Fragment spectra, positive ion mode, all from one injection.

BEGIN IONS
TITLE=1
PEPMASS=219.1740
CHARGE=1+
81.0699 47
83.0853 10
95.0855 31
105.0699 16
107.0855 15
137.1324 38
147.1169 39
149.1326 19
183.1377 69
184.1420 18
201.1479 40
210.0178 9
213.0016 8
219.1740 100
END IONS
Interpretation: Composition C15H23O+; not identified further. Estimated probability 0.91. Retention time: 10.1 min.
Assigned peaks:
  219.1740 = C15H23O+ precursor
  149.1326 = C11H17+ loss of C4H6O
  147.1169 = C11H15+ loss of C4H8O
  137.1324 = C10H17+ loss of C5H6O
  107.0855 = C8H11+
  105.0699 = C8H9+
  95.0855 = C7H11+
  83.0853 = C6H11+
  81.0699 = C6H9+

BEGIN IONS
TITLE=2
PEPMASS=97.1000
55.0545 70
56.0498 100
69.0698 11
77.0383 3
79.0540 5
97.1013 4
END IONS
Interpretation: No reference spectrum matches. No formula scored well. Losses from the precursor: C2H4 to 69.0698. Small ions: 69.0698 C5H9+, 55.0545 C4H7+. Retention time: 10.0 min.

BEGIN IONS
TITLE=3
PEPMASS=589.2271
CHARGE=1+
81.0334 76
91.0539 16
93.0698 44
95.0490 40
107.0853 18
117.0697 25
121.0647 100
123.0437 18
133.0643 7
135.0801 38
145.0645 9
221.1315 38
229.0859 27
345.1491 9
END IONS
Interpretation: Best ion formula, uncertain: C30H37O12+. Estimated probability 0.60. Retention time: 10.1 min.
Assigned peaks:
  345.1491 = C23H21O3+
  229.0859 = C14H13O3+
  221.1315 = C17H17+
  145.0645 = C10H9O+
  135.0801 = C9H11O+
  133.0643 = C9H9O+
  123.0437 = C7H7O2+
  121.0647 = C8H9O+
  117.0697 = C9H9+
  107.0853 = C8H11+
  95.0490 = C6H7O+
  93.0698 = C7H9+
  91.0539 = C7H7+
  81.0334 = C5H5O+

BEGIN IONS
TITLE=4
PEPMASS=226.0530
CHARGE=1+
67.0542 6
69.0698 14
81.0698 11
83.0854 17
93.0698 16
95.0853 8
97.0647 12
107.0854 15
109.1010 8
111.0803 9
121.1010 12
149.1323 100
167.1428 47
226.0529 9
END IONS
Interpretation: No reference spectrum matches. No formula scored well. Small ions: 111.0803 C7H11O+, 107.0854 C8H11+, 95.0853 C7H11+, 93.0698 C7H9+, 83.0854 C6H11+, 81.0698 C6H9+, 69.0698 C5H9+, 67.0542 C5H7+. Retention time: 10.0 min.

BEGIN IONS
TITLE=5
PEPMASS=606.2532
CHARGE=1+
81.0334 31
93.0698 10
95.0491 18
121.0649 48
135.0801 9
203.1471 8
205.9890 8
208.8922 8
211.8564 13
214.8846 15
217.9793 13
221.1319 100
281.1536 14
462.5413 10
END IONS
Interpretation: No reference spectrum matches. No formula scored well. Small ions: 121.0649 C8H9O+, 95.0491 C6H7O+, 93.0698 C7H9+. Retention time: 10.1 min.

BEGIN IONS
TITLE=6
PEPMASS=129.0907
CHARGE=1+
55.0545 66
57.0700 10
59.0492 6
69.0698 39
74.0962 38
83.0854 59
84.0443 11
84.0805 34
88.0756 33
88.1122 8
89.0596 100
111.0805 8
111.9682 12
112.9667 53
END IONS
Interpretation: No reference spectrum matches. No formula scored well. Losses from the precursor: CH2O2 to 83.0854, C2H4O2 to 69.0698. Small ions: 111.0805 C7H11O+, 89.0596 C4H9O2+, 88.0756 C4H10NO+, 84.0805 C5H10N+, 84.0443 C4H6NO+, 83.0854 C6H11+, 69.0698 C5H9+, 59.0492 C3H7O+, 57.0700 C4H9+, 55.0545 C4H7+. Retention time: 10.0 min.

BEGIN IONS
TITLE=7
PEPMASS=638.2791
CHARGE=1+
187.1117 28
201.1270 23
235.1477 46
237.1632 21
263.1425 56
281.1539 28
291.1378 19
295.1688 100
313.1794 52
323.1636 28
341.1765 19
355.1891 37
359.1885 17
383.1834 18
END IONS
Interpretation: Best ion formula, uncertain: C31H44NO13+. Estimated probability 0.60. Retention time: 10.0 min.
Assigned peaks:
  383.1834 = C23H27O5+
  355.1891 = C22H27O4+
  341.1765 = C24H23NO+•
  323.1636 = C21H23O3+
  313.1794 = C20H25O3+
  295.1688 = C20H23O2+
  291.1378 = C20H19O2+
  281.1539 = C19H21O2+
  263.1425 = C19H19O+
  237.1632 = C18H21+
  235.1477 = C18H19+
  201.1270 = C14H17O+
  187.1117 = C13H15O+

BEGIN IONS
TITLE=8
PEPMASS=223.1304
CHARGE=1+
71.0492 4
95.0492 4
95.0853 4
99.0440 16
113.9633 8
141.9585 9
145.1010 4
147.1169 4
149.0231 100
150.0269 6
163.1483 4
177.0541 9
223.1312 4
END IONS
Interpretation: Composition C11H20NaO3+; not identified further. Another ion of the same compound would help confirm this. Some main peaks are unassigned, so the spectrum may be mixed. Retention time: 10.0 min.

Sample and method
Listed for the study as a whole: Bacteria, Fungi
Mass spectrometer: Q Exactive Plus
Material: wood shavings extract
Extract: 50% methanol soak
Method: reverse phase LC-MS/MS, Q Exactive Plus
Project: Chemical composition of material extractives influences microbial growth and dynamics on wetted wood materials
